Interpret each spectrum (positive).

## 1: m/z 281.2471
[83.0845]=530 = C6H11+
[93.0704]=194 = C7H9+
[97.0649]=198 = C6H9O+
[97.1004]=703 = C7H13+
[105.0681]=196
[109.1009]=249 = C8H13+
[111.1165]=912 = C8H15+
[119.0842]=327 = C9H11+
[123.1174]=222 = C9H15+
[125.1339]=385
[133.1025]=169
[135.1144]=180
[141.0894]=160
[147.1143]=167
[149.1322]=245 = C11H17+
[151.1095]=236
[151.1475]=156 = C11H19+
[163.1449]=256
[165.1265]=202 = C11H17O+
[165.1584]=200
[179.1437]=303
[193.1573]=256 = C13H21O+
[207.1747]=287 = C14H23O+
[245.2282]=714
[246.2274]=158
[263.2355]=999 = C18H31O+
[264.2370]=256
[281.2457]=247 = precursor
Likely formula C18H32O2 ([M+H]+, ion C18H33O2+). Retention time: 6.0 min.

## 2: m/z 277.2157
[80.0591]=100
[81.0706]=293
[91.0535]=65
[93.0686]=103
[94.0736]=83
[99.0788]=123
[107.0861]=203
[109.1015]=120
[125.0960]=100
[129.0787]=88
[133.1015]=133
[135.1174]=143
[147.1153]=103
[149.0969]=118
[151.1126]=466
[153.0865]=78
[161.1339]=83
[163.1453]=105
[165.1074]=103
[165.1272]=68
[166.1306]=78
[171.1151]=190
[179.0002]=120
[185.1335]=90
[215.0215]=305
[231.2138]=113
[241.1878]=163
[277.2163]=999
Composition C18H29O2+; not identified further. Retention time: 6.0 min.

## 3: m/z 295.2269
[81.0341]=62 = C5H5O+
[81.0687]=73 = C6H9+
[93.0703]=97 = C7H9+
[95.0492]=60 = C6H7O+
[95.0892]=39
[105.0712]=57
[107.0848]=72 = C8H11+
[109.0985]=45
[119.0833]=30
[121.1000]=44 = C9H13+
[133.0989]=43
[135.0811]=36
[147.1169]=74 = C11H15+
[151.1123]=297 = C10H15O+
[153.0889]=28
[161.1325]=56 = C12H17+
[163.1476]=30
[165.1271]=30
[177.1300]=30
[179.0039]=33
[179.1465]=37
[231.2122]=70
[249.2223]=42
[259.2076]=38
[277.2161]=999 = C18H29O2+
[278.2195]=191
[279.2283]=44
[295.2294]=36 = precursor
Composition C18H31O3+; not identified further. A better scan would help confirm this. Retention time: 6.0 min.

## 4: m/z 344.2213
[86.0953]=39
[105.0329]=257 = C7H5O+
[106.0355]=24
[112.0758]=22
[135.0439]=220 = C8H7O2+
[163.0747]=999 = C10H11O2+
[164.0782]=114
[344.2216]=396 = precursor
Composition C21H30NO3+; not identified further. A better scan would help confirm this. Retention time: 6.1 min.

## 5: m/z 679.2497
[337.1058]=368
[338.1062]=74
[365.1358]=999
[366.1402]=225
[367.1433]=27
Formula candidates: C38H40NaO10+, score 0.30. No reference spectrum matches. Retention time: 6.1 min.

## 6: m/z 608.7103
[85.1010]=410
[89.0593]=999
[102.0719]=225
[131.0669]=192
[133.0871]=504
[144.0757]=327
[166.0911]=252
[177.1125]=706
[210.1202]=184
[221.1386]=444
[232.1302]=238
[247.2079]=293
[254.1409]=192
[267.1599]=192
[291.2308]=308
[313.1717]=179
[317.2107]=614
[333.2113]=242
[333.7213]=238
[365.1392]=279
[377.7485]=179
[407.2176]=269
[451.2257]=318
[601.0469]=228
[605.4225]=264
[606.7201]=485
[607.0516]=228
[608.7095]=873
By mass alone: 89.0593 C4H9O2+, 85.1010 C6H13+. No confident formula. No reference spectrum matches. Retention time: 6.1 min.

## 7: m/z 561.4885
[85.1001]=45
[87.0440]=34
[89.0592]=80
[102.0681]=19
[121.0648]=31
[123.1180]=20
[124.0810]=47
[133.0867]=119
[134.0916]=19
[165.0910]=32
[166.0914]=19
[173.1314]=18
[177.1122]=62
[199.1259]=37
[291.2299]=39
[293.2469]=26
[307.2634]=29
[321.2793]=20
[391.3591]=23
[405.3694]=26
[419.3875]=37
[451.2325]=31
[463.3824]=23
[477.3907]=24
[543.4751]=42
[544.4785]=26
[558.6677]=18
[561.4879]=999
Ion formula probably C36H65O4+. A better scan would help confirm this. Retention time: 6.1 min.

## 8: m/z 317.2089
[95.0837]=26
[101.0567]=20
[105.0333]=77 = C7H5O+
[146.8974]=21
[147.1106]=18
[148.9956]=24
[149.0596]=893 = C9H9O2+
[150.0632]=197
[163.1507]=24
[175.1417]=24
[185.1530]=26
[207.0516]=19
[213.1816]=18
[273.0927]=19
[281.2515]=21
[282.3258]=21
[296.6970]=19
[297.7114]=22
[309.1521]=21
[313.1297]=18
[317.2085]=999 = precursor
Ion formula probably C18H30NaO3+. A better scan would help confirm this. Retention time: 6.1 min.

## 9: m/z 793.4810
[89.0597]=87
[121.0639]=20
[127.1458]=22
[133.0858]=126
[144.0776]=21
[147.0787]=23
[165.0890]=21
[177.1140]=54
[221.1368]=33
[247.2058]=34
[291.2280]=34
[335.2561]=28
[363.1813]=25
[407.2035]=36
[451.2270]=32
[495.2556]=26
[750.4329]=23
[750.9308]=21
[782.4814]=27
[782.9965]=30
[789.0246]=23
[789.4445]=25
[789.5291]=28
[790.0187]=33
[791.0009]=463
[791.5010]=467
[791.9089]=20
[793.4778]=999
By mass alone: 133.0858 C6H13O3+, 89.0597 C4H9O2+. No confident formula. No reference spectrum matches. Retention time: 6.1 min.

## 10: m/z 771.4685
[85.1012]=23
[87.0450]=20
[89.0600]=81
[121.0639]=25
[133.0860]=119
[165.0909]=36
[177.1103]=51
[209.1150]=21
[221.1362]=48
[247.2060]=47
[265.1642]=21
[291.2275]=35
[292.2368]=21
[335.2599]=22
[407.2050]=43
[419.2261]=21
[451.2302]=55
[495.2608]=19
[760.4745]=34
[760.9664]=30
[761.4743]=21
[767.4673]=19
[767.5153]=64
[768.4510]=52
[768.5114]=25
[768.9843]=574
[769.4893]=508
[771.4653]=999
By mass alone: 165.0909 C10H13O2+, 133.0860 C6H13O3+, 89.0600 C4H9O2+. No confident formula. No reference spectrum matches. Retention time: 6.1 min.

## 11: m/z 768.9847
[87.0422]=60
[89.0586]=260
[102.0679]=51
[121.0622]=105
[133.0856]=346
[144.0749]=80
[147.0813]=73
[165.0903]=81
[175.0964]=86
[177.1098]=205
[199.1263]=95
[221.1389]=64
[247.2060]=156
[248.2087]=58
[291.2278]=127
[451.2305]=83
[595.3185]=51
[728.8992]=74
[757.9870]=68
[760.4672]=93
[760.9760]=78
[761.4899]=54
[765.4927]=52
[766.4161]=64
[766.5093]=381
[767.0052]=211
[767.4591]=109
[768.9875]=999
By mass alone: 133.0856 C6H13O3+. No confident formula. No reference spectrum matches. Retention time: 6.1 min.

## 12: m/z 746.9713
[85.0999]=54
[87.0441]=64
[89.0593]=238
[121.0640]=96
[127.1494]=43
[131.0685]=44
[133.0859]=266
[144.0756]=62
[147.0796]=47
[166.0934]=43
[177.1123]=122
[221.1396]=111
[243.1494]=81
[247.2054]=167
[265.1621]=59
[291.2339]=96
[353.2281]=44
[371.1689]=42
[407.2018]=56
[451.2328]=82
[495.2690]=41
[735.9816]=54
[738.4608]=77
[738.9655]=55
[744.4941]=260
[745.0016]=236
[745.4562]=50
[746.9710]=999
By mass alone: 133.0859 C6H13O3+, 89.0593 C4H9O2+, 87.0441 C4H7O2+. No confident formula. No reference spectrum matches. Retention time: 6.1 min.

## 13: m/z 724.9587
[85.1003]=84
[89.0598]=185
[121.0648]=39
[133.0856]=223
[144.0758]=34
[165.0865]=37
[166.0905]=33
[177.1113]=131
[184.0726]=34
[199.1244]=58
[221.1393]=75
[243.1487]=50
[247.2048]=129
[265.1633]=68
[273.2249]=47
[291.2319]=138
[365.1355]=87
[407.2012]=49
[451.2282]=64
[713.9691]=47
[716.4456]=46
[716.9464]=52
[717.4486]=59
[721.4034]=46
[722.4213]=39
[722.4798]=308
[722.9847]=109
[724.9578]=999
By mass alone: 144.0758 C5H10N3O2+, 133.0856 C6H13O3+, 121.0648 C8H9O+, 89.0598 C4H9O2+, 85.1003 C6H13+. No confident formula. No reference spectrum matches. Retention time: 6.1 min.

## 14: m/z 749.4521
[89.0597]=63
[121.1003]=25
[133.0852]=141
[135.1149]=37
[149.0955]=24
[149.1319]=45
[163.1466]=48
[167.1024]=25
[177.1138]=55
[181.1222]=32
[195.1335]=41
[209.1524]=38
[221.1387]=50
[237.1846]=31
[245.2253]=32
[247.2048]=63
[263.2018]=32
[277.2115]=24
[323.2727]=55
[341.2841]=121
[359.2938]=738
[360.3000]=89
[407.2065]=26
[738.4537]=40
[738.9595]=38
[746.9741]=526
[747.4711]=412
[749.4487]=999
By mass alone: 149.1319 C11H17+, 89.0597 C4H9O2+. No confident formula. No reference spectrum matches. Retention time: 6.1 min.

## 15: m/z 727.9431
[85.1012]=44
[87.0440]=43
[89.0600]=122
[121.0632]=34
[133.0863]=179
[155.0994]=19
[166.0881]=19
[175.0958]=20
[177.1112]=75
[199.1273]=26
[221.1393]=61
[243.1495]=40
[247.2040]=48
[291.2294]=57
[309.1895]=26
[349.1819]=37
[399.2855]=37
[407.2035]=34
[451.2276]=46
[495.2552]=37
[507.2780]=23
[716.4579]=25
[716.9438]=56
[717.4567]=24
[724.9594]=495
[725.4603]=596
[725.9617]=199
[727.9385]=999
By mass alone: 89.0600 C4H9O2+, 87.0440 C4H7O2+, 85.1012 C6H13+. No confident formula. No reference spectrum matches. Retention time: 6.1 min.

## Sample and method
Organism: Homo sapiens
Instrument: maXis
Material: feces
Project: Danone fermentation study
